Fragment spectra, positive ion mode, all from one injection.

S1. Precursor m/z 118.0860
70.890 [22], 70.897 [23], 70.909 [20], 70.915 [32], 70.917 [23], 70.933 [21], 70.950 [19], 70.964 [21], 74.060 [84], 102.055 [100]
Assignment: Composition C5H12NO2+; not identified further. Much of the strong signal is not assigned to this ion. Retention 1.0 min.

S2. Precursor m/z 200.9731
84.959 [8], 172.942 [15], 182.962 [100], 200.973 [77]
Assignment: Likely inorganic or metal-containing ion. Retention 0.8 min.

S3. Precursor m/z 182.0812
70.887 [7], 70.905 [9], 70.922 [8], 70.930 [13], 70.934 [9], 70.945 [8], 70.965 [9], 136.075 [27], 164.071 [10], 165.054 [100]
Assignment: Likely formula C9H11NO3 ([M+H]+, ion C9H12NO3+). Retention 1.1 min.
Structure candidates for C9H11NO3 [M+H]+, most likely first: Tyrosine, NC(Cc1ccc(O)cc1)C(=O)O, p=24%; not listed, p=76%
Peak assignments: 136.075 = C8H10NO+ (CH2O2 lost); 164.071 = C9H10NO2+ (H2O lost); 165.054 = C9H9O3+ (NH3 lost)

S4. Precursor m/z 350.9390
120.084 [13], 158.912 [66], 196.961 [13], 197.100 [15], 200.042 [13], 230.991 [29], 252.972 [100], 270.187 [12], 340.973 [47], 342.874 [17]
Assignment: Likely inorganic or metal-containing ion. Retention 1.1 min.

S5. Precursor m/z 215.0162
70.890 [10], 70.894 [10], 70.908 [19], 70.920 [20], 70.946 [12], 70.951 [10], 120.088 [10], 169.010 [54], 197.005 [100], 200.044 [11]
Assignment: [M+Na]+ of C6H8O7; best candidate, uncertain: Citric acid, O=C(O)CC(O)(CC(=O)O)C(=O)O. Retention 1.1 min.
Structure candidates for C6H8O7 [M+Na]+, most likely first: Citric acid, O=C(O)CC(O)(CC(=O)O)C(=O)O, p=56%; not listed, p=44%
Peak assignments: 169.010 = C5H6NaO5+ (CH2O2 lost); 197.005 = C6H6NaO6+ (H2O lost)

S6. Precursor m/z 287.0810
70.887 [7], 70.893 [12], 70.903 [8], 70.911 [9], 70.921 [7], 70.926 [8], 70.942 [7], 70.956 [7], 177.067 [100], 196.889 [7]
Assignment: Tentative composition C9H21O6P2+. A better scan would help confirm this. Retention 0.1 min.
Structure candidates for C9H20O6P2 [M+H]+, most likely first: CCC1(COP(C)(=O)OC)COP(C)(=O)OC1, p=24%; not listed, p=76%
Peak assignments: 177.067 = C7H14O3P+

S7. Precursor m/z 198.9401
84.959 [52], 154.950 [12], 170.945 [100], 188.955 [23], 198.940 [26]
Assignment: Likely inorganic or metal-containing ion. Retention 0.8 min.

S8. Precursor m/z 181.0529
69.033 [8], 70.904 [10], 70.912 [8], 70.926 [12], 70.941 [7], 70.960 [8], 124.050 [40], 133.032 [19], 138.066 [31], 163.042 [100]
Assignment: Tentative composition C6H13O4S+. Retention 1.0 min.
Structure candidates for C6H12O4S [M+H]+, most likely first: 3,4,5-trihydroxy-1-methylsulfanylpentan-2-one, CSCC(=O)C(O)C(O)CO, p=10%; not listed, p=90%
Peak assignments: 69.033 = C4H5O+; 133.032 = C5H9O2S+ (CH4O2 lost); 163.042 = C6H11O3S+ (H2O lost)

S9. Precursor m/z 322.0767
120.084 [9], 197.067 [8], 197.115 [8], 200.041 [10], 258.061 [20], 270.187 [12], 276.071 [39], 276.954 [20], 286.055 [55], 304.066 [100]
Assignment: Tentative composition C11H16NO10+. A better scan would help confirm this. Retention 1.3 min.
Peak assignments: 258.061 = C10H12NO7+ (CH2O2 + H2O lost); 276.071 = C10H14NO8+ (CH2O2 lost); 286.055 = C11H12NO8+ (2 H2O lost); 304.066 = C11H14NO9+ (H2O lost)

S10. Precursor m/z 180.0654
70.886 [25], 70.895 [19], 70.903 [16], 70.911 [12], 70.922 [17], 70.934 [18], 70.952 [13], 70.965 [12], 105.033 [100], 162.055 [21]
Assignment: [M+H]+ of C9H9NO3; best candidate, uncertain: Hippuric acid, O=C(O)CNC(=O)c1ccccc1. Much of the strong signal is not assigned to this ion. Retention 0.0 min.

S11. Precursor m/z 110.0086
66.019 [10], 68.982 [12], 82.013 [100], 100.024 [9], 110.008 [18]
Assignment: Reads as magnesium adduct ion (MgC3H4NO2+). Retention 0.8 min.

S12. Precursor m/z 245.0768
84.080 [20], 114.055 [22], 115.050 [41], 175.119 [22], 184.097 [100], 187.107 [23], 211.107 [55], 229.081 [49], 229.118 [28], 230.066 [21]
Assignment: Composition C9H13N2O6+; not identified further. A better scan would help confirm this. Much of the strong signal is not assigned to this ion. Retention 1.3 min.

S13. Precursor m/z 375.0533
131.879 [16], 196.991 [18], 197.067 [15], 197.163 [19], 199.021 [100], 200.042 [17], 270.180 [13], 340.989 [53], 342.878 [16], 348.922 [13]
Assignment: Tentative composition C12H16NaO12+. Much of the strong signal is not assigned to this ion. Retention 1.3 min.

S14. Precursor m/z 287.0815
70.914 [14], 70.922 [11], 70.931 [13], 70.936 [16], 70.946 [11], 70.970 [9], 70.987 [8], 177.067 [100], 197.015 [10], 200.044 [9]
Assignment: Tentative composition C9H21O6P2+. A better scan would help confirm this. Retention 1.2 min.
Structure candidates for C9H20O6P2 [M+H]+, most likely first: CCC1(COP(C)(=O)OC)COP(C)(=O)OC1, p=29%; not listed, p=71%
Peak assignments: 177.067 = C7H14O3P+

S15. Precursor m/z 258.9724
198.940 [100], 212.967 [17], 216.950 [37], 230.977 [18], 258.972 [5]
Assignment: Likely inorganic or metal-containing ion. Retention 0.9 min.

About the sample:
Species: Homo sapiens
Acquired on: LTQ Orbitrap
Time: 48 h
Method: positive ionization, DDA, LTQ Orbitrap
Treatment: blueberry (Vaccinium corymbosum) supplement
Material: urine
Data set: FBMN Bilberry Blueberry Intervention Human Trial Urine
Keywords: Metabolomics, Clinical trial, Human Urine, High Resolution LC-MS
